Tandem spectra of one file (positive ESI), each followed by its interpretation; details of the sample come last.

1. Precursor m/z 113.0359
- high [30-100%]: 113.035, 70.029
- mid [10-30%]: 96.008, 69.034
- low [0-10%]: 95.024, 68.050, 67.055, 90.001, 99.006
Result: Tentatively Uracil, O=c1cc[nH]c(=O)[nH]1 (C4H4N2O2, [M+H]+). tR 5.0 min.
Chance of each structure for C4H4N2O2 [M+H]+: Uracil, O=c1cc[nH]c(=O)[nH]1: 0.52 | something else: 0.48
Peaks: 70.029 C3H4NO+ (HNCO lost) | 95.024 C4H3N2O+ (H2O lost) | 96.008 C4H2NO2+ (NH3 lost) | 113.035 C4H5N2O2+ (precursor)

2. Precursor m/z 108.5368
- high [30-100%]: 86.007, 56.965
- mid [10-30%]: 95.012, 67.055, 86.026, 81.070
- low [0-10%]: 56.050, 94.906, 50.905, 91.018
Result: Unknown. tR 5.2 min.

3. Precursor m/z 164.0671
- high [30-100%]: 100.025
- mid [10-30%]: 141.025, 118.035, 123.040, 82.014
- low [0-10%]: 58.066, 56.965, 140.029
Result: Probably not a sample metabolite as such: magnesium adduct ion, MgC6H10N3O+. tR 5.0 min.

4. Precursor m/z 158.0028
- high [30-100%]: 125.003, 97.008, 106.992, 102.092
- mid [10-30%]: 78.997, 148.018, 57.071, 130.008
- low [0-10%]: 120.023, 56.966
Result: Neutral losses: CO to 130.008. tR 4.9 min.

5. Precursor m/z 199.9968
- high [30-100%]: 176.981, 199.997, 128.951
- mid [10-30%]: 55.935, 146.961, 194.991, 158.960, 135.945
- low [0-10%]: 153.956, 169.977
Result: Likely inorganic or metal-containing ion. tR 5.1 min.

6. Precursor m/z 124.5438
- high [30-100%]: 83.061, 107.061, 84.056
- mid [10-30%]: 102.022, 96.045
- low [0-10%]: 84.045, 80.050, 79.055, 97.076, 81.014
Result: No confident match or formula. tR 4.9 min.

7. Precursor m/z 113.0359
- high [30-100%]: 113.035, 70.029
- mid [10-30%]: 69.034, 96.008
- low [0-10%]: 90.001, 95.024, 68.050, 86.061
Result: Tentatively Uracil, O=c1cc[nH]c(=O)[nH]1 (C4H4N2O2, [M+H]+). tR 5.2 min.
Chance of each structure for C4H4N2O2 [M+H]+: Uracil, O=c1cc[nH]c(=O)[nH]1: 0.52 | something else: 0.48
Peaks: 70.029 C3H4NO+ (HNCO lost) | 95.024 C4H3N2O+ (H2O lost) | 96.008 C4H2NO2+ (NH3 lost) | 113.035 C4H5N2O2+ (precursor)

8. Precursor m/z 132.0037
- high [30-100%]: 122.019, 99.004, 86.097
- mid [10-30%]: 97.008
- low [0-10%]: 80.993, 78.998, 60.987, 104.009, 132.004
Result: Probably not a sample metabolite as such: magnesium adduct ion, MgC4H5O2Na+. tR 5.0 min.

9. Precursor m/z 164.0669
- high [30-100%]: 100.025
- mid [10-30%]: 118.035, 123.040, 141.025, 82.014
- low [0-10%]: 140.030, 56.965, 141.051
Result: Probably not a sample metabolite as such: magnesium adduct ion, MgC6H10N3O+. tR 5.2 min.

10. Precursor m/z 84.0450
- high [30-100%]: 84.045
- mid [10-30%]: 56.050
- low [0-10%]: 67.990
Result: Likely formula C4H5NO ([M+H]+, ion C4H6NO+). A better scan would help confirm this. tR 5.3 min.
Peaks: 56.050 C3H6N+ (CO lost) | 84.045 C4H6NO+ (precursor)

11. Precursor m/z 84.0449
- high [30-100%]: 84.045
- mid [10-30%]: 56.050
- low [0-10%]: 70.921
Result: Composition C4H6NO+; not identified further. A better scan would help confirm this. tR 4.9 min.
Peaks: 56.050 C3H6N+ (CO lost) | 84.045 C4H6NO+ (precursor)

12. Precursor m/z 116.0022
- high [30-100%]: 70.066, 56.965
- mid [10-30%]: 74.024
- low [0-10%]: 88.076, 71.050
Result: Unknown. tR 5.2 min.

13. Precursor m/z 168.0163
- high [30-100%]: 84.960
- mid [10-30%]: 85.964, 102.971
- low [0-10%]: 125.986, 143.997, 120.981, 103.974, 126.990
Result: Likely inorganic or metal-containing ion. tR 5.0 min.

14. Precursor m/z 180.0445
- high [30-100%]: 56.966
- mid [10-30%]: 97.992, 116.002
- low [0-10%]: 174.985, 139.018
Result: Probably not a sample metabolite as such: calcium adduct ion, CaC6H10N3O+. tR 4.9 min.

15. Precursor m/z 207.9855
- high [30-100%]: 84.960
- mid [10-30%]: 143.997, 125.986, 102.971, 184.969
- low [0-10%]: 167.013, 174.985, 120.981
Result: Likely inorganic or metal-containing ion. tR 5.0 min.

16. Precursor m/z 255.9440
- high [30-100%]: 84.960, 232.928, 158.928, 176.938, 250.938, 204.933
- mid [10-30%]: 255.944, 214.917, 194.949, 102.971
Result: Likely inorganic or metal-containing ion. tR 5.0 min.

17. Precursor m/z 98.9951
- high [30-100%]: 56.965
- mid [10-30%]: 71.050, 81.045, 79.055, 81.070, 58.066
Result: Likely inorganic or metal-containing ion. A better scan would help confirm this. tR 5.2 min.

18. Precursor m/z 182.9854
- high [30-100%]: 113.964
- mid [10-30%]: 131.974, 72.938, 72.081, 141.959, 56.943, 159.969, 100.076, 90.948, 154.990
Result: Probably not a sample metabolite as such: iron adduct ion, FeC5H7N2O2+. tR 5.0 min.

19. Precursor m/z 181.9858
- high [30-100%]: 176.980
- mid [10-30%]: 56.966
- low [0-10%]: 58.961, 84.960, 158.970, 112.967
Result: Likely inorganic or metal-containing ion. tR 5.2 min.

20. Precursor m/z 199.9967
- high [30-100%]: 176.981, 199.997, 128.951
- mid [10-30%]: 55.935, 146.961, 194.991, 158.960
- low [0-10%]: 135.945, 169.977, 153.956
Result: Likely inorganic or metal-containing ion. tR 4.9 min.

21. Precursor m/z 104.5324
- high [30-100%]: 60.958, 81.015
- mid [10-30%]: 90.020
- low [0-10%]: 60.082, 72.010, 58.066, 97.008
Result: No annotation. tR 5.1 min.

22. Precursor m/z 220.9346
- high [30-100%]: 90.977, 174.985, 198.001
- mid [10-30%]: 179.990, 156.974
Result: Likely inorganic or metal-containing ion. tR 5.2 min.

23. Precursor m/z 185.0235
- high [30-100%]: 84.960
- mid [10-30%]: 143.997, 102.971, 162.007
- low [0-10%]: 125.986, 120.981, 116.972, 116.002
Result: Probably not a sample metabolite as such: calcium adduct ion, CaC5H9N2O3+. tR 5.2 min.

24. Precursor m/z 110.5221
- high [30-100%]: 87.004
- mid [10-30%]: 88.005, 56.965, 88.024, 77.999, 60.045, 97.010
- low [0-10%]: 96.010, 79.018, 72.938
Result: No confident match or formula. tR 5.2 min.

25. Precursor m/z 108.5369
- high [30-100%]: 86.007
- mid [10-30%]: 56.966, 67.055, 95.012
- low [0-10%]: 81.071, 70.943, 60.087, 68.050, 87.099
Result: No confident match or formula. tR 5.0 min.

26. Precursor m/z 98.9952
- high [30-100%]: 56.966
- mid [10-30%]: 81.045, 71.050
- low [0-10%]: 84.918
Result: Likely inorganic or metal-containing ion. A better scan would help confirm this. tR 5.0 min.

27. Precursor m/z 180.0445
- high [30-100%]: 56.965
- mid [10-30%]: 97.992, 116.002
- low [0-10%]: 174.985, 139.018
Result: Probably not a sample metabolite as such: calcium adduct ion, CaC6H10N3O+. tR 5.3 min.

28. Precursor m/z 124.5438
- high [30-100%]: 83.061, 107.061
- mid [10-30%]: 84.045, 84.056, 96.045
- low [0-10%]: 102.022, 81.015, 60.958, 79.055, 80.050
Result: Unknown. tR 5.1 min.

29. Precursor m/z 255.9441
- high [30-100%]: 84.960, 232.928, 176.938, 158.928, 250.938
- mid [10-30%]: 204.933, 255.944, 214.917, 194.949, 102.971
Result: Likely inorganic or metal-containing ion. tR 5.1 min.

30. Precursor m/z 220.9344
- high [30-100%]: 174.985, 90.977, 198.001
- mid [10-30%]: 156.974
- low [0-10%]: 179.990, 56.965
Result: Likely inorganic or metal-containing ion. tR 4.9 min.

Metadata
Acquired on: Q Exactive Plus
Preparation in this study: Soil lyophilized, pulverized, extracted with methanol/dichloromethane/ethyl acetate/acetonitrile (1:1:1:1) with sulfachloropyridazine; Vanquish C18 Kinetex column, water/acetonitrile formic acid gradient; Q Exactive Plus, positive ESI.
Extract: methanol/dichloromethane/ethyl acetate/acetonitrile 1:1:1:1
Material: backyard soil
Setting: city: Norman
State: OK
Method: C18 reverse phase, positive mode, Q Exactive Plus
Study: Universtiy of Oklahoma USA soils 2019
